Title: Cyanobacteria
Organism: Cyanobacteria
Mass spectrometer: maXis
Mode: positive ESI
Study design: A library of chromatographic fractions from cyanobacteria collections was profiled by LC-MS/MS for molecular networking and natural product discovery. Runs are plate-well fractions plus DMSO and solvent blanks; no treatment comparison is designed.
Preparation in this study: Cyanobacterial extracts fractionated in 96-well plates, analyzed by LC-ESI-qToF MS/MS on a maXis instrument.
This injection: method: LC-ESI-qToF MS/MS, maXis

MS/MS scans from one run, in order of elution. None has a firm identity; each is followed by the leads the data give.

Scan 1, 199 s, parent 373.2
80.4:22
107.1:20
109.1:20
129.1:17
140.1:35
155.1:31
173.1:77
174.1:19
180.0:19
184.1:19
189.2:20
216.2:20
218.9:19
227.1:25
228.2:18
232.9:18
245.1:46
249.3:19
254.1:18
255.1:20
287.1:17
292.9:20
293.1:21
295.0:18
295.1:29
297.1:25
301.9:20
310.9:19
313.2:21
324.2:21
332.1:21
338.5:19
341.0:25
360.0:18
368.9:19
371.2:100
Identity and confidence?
Ion formula probably C21H25O6+. The call may need more than this one scan.

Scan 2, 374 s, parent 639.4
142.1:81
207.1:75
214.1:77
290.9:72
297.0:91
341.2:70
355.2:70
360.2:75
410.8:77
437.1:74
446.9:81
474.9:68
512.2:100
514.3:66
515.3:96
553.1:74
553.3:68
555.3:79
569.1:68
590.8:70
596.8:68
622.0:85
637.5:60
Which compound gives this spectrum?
Ion formula probably C35H51N4O7+. This ion alone may not settle the call.
